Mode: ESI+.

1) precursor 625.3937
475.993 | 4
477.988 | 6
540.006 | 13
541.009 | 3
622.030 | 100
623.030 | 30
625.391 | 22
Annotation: Best ion formula, uncertain: C32H58NaO10+. This ion alone may not settle the call. Some main peaks are unassigned, so the spectrum may be mixed. It comes off at 718 s.

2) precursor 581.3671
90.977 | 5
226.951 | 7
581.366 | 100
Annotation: Best ion formula, uncertain: C30H54NaO9+. This ion alone may not settle the call. It comes off at 708 s.

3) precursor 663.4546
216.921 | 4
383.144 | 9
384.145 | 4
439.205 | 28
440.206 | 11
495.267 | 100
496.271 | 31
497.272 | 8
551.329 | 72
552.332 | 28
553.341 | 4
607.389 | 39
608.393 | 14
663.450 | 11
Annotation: [M+H]+ of C42H63O4P, probably Tris(2,4-di-tert-butylphenyl)phosphate, CC(C)(C)c1ccc(OP(=O)(Oc2ccc(C(C)(C)C)cc2C(C)(C)C)Oc2ccc(C(C)(C)C)cc2C(C)(C)C)c(C(C)(C)C)c1. It comes off at 652 s.

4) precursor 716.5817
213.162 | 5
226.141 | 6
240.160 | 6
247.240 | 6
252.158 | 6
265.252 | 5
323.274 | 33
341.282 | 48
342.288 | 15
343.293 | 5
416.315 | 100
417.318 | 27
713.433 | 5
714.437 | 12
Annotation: Likely formula C44H77NO6 ([M+H]+, ion C44H78NO6+). It comes off at 579 s.
Ranked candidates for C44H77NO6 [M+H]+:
  CCCCCCC(O)CCCCCCCCCCC(=O)OC1CCC2(C)C(CCC3C2CCC2(C)C(C(C)CCC(=O)NCC(=O)O)CCC32)C1 (in silico), p=0.17
  other, p=0.83
Peak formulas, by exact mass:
  m/z 213.162 C16H21+
  m/z 247.240 C18H31+
  m/z 252.158 C14H22NO3+
  m/z 265.252 C18H33O+
  m/z 341.282 C24H37O+
  m/z 416.315 C26H42NO3+

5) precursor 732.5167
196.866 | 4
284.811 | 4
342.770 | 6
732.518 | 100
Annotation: Best ion formula, uncertain: C44H71NNaO6+. This scan alone may not settle the call. It comes off at 573 s.

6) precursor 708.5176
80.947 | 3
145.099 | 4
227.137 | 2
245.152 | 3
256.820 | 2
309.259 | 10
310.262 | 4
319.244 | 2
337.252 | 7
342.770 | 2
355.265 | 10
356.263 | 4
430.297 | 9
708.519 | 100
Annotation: Composition C42H71NNaO6+; not identified further. This ion alone may not settle the call. It comes off at 596 s.

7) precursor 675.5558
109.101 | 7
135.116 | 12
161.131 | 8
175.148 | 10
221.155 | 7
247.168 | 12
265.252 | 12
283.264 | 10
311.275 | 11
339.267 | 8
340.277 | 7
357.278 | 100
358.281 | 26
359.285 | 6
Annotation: Likely formula C42H74O6 ([M+H]+, ion C42H75O6+). It comes off at 574 s.
Ranked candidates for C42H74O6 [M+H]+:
  CCCCCCC(O)CCCCCCCCCCC(=O)OC1CCC2(C)C(CCC3C2CC(O)C2(C)C(C(C)CCC(=O)O)CCC32)C1 (in silico), p=0.08
  CCCCCCC(O)CCCCCCCCCCC(=O)OC1CCC2(C)C(C1)CC(O)C1C2CCC2(C)C(C(C)CCC(=O)O)CCC12 (in silico), p=0.06
  other, p=0.86
Peak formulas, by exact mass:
  m/z 109.101 C8H13+
  m/z 135.116 C10H15+
  m/z 161.131 C12H17+
  m/z 175.148 C13H19+
  m/z 247.168 C16H23O2+
  m/z 265.252 C18H33O+
  m/z 339.267 C24H35O+
  m/z 357.278 C24H37O2+

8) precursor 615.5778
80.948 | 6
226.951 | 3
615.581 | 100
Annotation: Likely inorganic or metal-containing ion. This scan alone may not settle the call. It comes off at 694 s.

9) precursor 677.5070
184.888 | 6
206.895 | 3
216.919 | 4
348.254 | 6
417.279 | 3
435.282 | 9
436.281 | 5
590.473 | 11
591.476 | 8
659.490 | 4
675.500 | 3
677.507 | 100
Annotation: Composition C37H70N2NaO7+; not identified further. This scan alone may not settle the call. It comes off at 599 s.

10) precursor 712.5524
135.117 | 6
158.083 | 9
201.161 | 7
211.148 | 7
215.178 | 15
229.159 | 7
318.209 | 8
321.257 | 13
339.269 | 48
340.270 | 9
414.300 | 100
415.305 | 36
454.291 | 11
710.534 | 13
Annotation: Composition C44H74NO6+; not identified further. It comes off at 587 s.

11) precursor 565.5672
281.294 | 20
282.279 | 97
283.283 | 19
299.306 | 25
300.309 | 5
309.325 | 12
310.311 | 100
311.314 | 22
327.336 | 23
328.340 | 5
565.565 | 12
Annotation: Best ion formula, uncertain: C36H73N2O2+. The call may need more than this one scan. It comes off at 566 s.

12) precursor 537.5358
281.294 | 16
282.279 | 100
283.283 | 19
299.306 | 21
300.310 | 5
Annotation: Tentatively N-[2-(hexadecanoylamino)ethyl]hexadecanamide, CCCCCCCCCCCCCCCC(=O)NCCNC(=O)CCCCCCCCCCCCCCC or a related isomer (C34H68N2O2, [M+H]+). Class: Fatty Acyls. It comes off at 678 s.
Ranked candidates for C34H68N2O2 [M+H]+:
  N-[2-(hexadecanoylamino)ethyl]hexadecanamide, CCCCCCCCCCCCCCCC(=O)NCCNC(=O)CCCCCCCCCCCCCCC, p=0.68
  other, p=0.32
Peak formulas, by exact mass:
  m/z 281.294 C18H37N2+
  m/z 282.279 C18H36NO+

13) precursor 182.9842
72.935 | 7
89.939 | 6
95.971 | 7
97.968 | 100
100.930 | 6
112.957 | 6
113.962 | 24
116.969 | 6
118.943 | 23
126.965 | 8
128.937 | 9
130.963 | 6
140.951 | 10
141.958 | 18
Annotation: Likely inorganic or metal-containing ion. It comes off at 743 s.

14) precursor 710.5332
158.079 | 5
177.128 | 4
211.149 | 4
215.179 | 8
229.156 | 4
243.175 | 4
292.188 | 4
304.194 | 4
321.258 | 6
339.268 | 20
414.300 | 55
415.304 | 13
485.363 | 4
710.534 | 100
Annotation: Best ion formula, uncertain: C44H72NO6+. It comes off at 613 s.
Ranked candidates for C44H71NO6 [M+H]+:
  CCC=CCC=CCC=CCCCCCCCC(=O)OC1CCC2(C)C(CCC3C2CC(O)C2(C)C(C(C)CCC(=O)NCC(=O)O)CCC32)C1, p=0.25
  other, p=0.75
Peak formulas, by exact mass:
  m/z 177.128 C12H17O+
  m/z 215.179 C16H23+
  m/z 339.268 C24H35O+
  m/z 414.300 C26H40NO3+
  m/z 710.534 C44H72NO6+ (precursor)

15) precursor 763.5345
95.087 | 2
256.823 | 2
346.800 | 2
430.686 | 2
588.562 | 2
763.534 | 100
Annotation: Best ion formula, uncertain: C42H76NaO10+. This ion alone may not settle the call. It comes off at 568 s.

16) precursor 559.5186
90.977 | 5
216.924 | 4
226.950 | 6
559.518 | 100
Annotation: Likely inorganic or metal-containing ion. This scan alone may not settle the call. It comes off at 709 s.

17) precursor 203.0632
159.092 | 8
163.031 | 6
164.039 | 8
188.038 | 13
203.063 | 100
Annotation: Best ion formula, uncertain: C11H11N2S+. This scan alone may not settle the call. It comes off at 721 s.

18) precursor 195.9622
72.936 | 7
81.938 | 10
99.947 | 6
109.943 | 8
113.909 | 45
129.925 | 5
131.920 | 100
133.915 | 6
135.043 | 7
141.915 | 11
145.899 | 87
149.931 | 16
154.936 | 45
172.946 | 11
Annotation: Likely inorganic or metal-containing ion. It comes off at 736 s.

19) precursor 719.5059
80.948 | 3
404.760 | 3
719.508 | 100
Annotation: Composition C40H72NaO9+; not identified further. This ion alone may not settle the call. It comes off at 572 s.

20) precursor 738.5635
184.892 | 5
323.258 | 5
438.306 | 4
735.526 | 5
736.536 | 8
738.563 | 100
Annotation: Best ion formula, uncertain: C44H77NNaO6+. This ion alone may not settle the call. It comes off at 580 s.

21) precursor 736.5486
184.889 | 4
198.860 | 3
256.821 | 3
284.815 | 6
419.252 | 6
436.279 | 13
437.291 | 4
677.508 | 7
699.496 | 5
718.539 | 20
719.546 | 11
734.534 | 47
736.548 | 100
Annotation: Best ion formula, uncertain: C44H75NNaO6+. This scan alone may not settle the call. It comes off at 601 s.

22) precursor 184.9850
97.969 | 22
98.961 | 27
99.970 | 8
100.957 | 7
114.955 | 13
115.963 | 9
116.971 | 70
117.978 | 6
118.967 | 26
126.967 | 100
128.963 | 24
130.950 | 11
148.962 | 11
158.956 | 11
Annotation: Likely inorganic or metal-containing ion. It comes off at 734 s.

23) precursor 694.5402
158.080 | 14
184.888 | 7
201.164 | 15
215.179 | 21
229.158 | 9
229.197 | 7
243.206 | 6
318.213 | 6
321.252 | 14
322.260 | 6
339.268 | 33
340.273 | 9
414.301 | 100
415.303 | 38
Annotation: Best ion formula, uncertain: C44H72NO5+. This ion alone may not settle the call. It comes off at 576 s.

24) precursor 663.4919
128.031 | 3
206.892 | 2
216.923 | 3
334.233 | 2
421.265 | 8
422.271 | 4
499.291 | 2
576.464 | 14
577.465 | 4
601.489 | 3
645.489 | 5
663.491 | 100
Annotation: Composition C36H68N2NaO7+; not identified further. This scan alone may not settle the call. It comes off at 590 s.

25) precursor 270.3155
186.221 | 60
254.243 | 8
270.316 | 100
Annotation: Composition C18H40N+; not identified further. Class: Organonitrogen compounds. It comes off at 642 s.
Peak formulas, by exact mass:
  m/z 186.221 C12H28N+ (C6H12 lost)
  m/z 270.316 C18H40N+ (precursor)

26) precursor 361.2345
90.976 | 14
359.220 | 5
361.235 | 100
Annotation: Best ion formula, uncertain: C20H34NaO4+. This scan alone may not settle the call. It comes off at 679 s.

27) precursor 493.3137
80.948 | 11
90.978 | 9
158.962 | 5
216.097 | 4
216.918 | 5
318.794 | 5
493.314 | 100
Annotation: Best ion formula, uncertain: C26H46NaO7+. This ion alone may not settle the call. It comes off at 646 s.

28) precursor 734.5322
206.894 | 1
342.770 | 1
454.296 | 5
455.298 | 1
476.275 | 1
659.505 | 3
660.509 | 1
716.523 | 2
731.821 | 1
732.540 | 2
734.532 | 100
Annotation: Best ion formula, uncertain: C44H73NNaO6+. This scan alone may not settle the call. It comes off at 588 s.

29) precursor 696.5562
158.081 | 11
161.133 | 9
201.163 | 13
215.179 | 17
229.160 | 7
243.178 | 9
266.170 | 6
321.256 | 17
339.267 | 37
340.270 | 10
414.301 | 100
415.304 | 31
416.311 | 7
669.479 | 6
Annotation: Best ion formula, uncertain: C44H74NO5+. It comes off at 601 s.

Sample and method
Species: Homo sapiens
Instrument: maXis
Preparation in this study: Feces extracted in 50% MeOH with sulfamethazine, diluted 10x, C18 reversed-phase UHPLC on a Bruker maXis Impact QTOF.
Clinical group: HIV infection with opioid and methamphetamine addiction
Treatment: with buffer
Method: C18 RP-UHPLC, Bruker maXis Impact
Extract: 50% methanol
Material: feces
Study: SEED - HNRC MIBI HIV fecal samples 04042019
Tags: CMI, SEED, HIV, fecal, Human
Accession: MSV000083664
